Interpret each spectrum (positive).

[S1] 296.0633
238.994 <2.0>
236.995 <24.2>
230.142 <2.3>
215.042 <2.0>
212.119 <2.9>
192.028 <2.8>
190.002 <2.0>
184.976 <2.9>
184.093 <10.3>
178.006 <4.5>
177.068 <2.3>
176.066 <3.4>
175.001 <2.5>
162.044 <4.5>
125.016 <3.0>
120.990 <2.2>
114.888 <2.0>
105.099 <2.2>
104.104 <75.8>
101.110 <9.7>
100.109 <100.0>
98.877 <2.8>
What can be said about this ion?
Best ion formula, uncertain: C8H20KNO6P+. A better scan would help confirm this. Some main peaks are unassigned, so the spectrum may be mixed. Retention 0.3 min.

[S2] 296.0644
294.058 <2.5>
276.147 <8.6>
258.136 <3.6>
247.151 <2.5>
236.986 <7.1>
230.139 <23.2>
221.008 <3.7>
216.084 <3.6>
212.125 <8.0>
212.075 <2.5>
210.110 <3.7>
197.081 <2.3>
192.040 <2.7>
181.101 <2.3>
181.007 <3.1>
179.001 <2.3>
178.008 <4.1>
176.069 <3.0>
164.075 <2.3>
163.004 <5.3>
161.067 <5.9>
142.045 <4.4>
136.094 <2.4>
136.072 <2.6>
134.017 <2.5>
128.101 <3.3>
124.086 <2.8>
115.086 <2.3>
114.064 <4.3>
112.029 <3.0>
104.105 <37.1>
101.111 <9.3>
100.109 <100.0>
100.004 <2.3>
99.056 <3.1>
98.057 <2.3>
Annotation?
Best ion formula, uncertain: C8H20KNO6P+. A better scan would help confirm this. Some main peaks are unassigned, so the spectrum may be mixed. Retention 0.3 min.

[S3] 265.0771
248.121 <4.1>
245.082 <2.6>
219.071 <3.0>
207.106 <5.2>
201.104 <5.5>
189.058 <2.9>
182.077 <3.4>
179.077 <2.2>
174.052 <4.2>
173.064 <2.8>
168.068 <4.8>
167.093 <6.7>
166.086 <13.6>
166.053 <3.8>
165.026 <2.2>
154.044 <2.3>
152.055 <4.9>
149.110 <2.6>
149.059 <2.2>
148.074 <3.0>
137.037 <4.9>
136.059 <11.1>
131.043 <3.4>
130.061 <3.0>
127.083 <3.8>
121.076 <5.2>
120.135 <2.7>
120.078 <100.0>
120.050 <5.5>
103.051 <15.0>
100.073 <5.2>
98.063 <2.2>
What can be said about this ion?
Best ion formula, uncertain: C10H14N2NaO5+. Another ion of the same compound would help confirm this. Confidence 0.55. Retention 0.5 min.
Peak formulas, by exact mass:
- 120.078 C6H11NNa+
- 121.076 C7H9N2+
- 136.059 C4H10NO4+
- 152.055 C4H10NO5+
- 166.086 C9H12NO2+ loss of CH2NNaO3

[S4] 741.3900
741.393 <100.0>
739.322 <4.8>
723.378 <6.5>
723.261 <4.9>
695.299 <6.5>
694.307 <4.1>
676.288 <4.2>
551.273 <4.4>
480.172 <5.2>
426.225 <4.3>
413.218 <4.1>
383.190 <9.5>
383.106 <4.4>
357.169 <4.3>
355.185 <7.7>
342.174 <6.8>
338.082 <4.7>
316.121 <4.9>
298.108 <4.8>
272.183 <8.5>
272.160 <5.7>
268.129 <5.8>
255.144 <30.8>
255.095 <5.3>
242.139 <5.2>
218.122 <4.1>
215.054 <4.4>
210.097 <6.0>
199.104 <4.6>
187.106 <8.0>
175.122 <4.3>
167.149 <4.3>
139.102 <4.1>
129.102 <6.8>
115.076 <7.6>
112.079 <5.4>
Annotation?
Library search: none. No confident formula. Losses from the precursor: H2O to 723.378. Small ions: 115.076 C6H11O2+. Retention 2.3 min.

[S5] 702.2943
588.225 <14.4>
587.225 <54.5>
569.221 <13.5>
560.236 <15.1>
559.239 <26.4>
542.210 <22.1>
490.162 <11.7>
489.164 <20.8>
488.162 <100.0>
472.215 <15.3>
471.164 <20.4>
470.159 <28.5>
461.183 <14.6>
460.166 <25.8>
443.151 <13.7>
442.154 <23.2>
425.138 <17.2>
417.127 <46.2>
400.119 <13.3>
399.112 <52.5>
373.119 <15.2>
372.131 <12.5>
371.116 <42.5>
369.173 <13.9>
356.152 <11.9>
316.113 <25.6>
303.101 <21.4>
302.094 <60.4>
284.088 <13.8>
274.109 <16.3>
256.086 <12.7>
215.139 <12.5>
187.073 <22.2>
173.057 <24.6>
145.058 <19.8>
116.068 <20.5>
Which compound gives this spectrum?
Best ion formula, uncertain: C34H40N9O8+. Another ion of the same compound would help confirm this. Confidence 0.55. Retention 2.3 min.
Peak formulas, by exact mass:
- 215.139 C10H19N2O3+
- 587.225 C30H31N6O7+

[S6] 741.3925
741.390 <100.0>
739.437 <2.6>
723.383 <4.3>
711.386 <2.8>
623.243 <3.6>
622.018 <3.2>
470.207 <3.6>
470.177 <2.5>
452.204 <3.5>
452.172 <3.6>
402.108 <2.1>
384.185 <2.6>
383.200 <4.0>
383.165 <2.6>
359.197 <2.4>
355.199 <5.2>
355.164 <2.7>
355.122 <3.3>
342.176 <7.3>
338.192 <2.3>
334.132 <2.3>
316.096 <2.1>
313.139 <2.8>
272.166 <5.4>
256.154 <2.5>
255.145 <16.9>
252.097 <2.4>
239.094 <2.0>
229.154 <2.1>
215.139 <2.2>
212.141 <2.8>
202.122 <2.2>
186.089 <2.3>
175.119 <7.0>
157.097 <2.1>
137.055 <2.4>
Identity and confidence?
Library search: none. Candidate ion formulas, none certain: C40H57N2O11+, score 0.11. Losses from the precursor: H2O to 723.383. Retention 2.4 min.

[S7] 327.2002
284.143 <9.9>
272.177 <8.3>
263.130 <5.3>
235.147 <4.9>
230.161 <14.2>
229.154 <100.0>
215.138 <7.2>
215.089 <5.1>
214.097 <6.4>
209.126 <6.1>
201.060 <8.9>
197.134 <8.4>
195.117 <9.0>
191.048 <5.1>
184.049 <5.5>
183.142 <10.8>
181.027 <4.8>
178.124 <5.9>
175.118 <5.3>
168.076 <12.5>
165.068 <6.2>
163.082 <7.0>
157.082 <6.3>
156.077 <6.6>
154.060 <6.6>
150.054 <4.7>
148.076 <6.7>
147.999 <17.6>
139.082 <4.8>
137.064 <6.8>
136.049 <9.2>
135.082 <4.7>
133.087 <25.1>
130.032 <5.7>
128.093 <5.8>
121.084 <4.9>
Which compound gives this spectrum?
Best ion formula, uncertain: C14H31O8+. A better scan would help confirm this. Some main peaks are unassigned, so the spectrum may be mixed. Retention 2.5 min.

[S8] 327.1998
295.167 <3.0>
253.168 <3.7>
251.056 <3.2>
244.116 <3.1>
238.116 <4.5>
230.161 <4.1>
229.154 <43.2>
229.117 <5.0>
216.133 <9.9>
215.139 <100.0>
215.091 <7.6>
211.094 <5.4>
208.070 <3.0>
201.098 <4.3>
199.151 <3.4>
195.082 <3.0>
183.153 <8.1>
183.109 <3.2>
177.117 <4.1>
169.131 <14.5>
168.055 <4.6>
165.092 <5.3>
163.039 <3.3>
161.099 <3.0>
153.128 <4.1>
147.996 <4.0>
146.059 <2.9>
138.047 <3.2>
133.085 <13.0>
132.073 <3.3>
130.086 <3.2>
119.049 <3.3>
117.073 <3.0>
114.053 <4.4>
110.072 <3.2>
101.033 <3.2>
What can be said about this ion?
Composition C14H31O8+; not identified further. A better scan would help confirm this. Some main peaks are unassigned, so the spectrum may be mixed. Retention 2.6 min.

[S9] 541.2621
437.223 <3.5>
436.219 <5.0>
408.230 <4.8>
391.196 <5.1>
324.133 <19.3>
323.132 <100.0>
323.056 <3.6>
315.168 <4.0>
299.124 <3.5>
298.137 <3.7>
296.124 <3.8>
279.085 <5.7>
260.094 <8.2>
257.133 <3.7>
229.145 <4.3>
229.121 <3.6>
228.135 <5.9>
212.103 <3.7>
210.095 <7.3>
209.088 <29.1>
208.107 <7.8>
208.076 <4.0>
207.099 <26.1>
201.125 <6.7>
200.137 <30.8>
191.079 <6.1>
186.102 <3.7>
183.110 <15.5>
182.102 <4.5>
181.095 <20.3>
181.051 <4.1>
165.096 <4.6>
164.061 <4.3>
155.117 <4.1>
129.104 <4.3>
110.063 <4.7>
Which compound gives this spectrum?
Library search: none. Candidate ion formulas, none certain: C28H37N4O7+, score 0.13. Retention 2.6 min.

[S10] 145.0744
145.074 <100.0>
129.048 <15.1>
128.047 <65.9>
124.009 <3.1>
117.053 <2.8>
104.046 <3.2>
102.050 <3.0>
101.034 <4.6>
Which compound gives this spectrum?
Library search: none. Candidate ion formulas, none certain: C9H9N2+, score 0.96. Top candidate: [M+H]+ of C9H8N2. Losses from the precursor: NH3 to 128.047. Retention 2.8 min.

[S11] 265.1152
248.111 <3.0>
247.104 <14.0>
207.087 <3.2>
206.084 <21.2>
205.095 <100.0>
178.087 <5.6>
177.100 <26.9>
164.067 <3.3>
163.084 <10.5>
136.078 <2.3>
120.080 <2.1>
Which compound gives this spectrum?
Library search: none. Candidate ion formulas, none certain: C13H17N2O4+, score 0.52. Top candidate: [M+H]+ of C13H16N2O4. Under C13H17N2O4+: fragments: 247.104 C13H15N2O3+, 205.095 C11H13N2O2+, 177.100 C10H13N2O+. Losses from the precursor: H2O to 247.104, C2H4O2 to 205.095. Retention 2.9 min.

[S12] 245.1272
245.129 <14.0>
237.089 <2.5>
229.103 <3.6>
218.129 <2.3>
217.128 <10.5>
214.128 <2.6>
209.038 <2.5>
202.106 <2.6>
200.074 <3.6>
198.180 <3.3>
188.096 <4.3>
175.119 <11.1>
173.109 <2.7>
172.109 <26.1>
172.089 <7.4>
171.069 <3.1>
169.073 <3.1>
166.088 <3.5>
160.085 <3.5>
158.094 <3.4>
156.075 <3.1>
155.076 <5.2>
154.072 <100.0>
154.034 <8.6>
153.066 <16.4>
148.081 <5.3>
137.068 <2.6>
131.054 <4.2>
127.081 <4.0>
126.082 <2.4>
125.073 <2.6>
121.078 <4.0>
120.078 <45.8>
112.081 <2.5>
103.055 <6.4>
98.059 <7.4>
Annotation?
Composition C14H17N2O2+; not identified further. A better scan would help confirm this. Confidence 0.93. Retention 3.0 min.
Peak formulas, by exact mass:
- 98.059 C5H8NO+
- 153.066 C7H9N2O2+ loss of C7H8
- 172.109 C12H14N+ loss of C2H3NO2
- 245.129 precursor
Candidates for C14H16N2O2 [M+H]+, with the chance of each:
- cyclo(L-Phe-D-Pro), O=C1NC(Cc2ccccc2)C(=O)N2CCCC12 (0.23)
- not listed (0.77)

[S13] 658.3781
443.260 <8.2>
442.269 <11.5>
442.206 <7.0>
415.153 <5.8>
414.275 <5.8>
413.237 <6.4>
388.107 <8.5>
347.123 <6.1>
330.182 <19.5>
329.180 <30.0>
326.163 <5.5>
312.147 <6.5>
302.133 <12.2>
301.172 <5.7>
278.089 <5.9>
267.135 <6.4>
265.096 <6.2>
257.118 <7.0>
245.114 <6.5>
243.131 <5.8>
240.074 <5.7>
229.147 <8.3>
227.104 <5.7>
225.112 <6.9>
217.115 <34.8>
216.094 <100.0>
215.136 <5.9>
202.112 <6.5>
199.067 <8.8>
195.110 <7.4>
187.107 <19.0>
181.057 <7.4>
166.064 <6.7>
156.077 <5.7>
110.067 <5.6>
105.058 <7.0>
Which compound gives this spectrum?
C29H52N7O10+; most likely C29H51N7O10 as [M+H]+. No structure assigned. Likely class: Polypeptides. A better scan would help confirm this. Confidence 0.86. Retention 3.0 min.
Peak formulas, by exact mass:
- 166.064 C12H8N+
- 187.107 C8H15N2O3+
- 195.110 C10H15N2O2+
- 227.104 C15H15O2+
- 240.074 C13H10N3O2+
- 265.096 C16H13N2O2+
- 278.089 C16H12N3O2+
- 388.107 C13H18N5O9+
- 442.206 C21H32NO9+

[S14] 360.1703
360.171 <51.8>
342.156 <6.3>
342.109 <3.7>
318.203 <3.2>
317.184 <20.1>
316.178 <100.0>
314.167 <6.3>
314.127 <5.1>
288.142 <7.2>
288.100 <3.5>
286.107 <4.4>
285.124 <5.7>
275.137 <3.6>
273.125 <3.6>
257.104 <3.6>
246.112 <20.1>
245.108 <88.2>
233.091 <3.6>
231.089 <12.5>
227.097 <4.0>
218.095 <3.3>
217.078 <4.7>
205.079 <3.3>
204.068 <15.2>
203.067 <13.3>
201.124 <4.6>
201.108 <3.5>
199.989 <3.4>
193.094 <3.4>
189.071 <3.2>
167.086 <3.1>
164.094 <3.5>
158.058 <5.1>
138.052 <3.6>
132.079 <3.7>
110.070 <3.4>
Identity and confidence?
[M+H]+ of C19H22FN3O3; best candidate, uncertain: Enrofloxacin, CCN1CCN(c2cc3c(cc2F)c(=O)c(C(=O)O)cn3C2CC2)CC1. Likely class: Quinolines and derivatives. Confidence 0.58. Retention 3.1 min.
Peak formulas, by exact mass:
- 227.097 C14H12FN2+
- 245.108 C14H14FN2O+
- 285.124 C18H18FO2+ loss of CH5N3O
- 314.127 C17H17FN3O2+ loss of C2H6O
- 314.167 C18H21FN3O+ loss of CH2O2
- 316.178 C18H23FN3O+ loss of CO2
- 342.156 C19H21FN3O2+ loss of H2O
- 360.171 precursor
Candidates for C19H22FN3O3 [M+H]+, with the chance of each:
- Enrofloxacin, CCN1CCN(c2cc3c(cc2F)c(=O)c(C(=O)O)cn3C2CC2)CC1 (0.58)
- Grepafloxacin, Cc1c(F)c(N2CCNC(C)C2)cc2c1c(=O)c(C(=O)O)cn2C1CC1 (0.22)
- CCN1CCN(c2cc3c(c(C(=O)O)c2F)c(=O)ccn3C2CC2)CC1 (0.04)
- not listed (0.16)

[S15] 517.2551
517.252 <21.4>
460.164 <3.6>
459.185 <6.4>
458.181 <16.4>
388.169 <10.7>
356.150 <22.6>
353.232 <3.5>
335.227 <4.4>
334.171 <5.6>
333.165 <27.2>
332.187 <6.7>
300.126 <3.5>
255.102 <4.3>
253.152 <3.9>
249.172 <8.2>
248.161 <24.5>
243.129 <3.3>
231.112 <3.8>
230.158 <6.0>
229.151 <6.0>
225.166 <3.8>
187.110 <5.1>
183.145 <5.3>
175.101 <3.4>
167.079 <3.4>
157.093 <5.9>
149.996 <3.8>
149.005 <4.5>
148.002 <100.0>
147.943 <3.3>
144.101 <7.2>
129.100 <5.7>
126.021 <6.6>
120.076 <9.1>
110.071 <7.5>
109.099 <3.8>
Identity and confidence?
Best ion formula, uncertain: C22H42N2NaO8S+. Another ion of the same compound would help confirm this. Confidence 0.57. Retention 3.7 min.
Peak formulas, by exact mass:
- 120.076 C6H11NNa+
- 126.021 C2H8NO3S+
- 129.100 C6H13N2O+
- 144.101 C7H14NO2+
- 157.093 C5H14N2NaO2+
- 183.145 C8H20N2NaO+
- 187.110 C13H15O+
- 356.150 C15H27NNaO5S+
- 458.181 C19H33NNaO8S+ loss of C3H9N
- 517.252 precursor

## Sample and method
Source given for the study: animalia
Instrument: maXis
Preparation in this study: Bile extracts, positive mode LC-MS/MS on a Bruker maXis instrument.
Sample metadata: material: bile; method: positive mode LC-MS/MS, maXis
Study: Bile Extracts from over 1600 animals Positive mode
Tags: Bile Acids, Animals, Bile Salts
MassIVE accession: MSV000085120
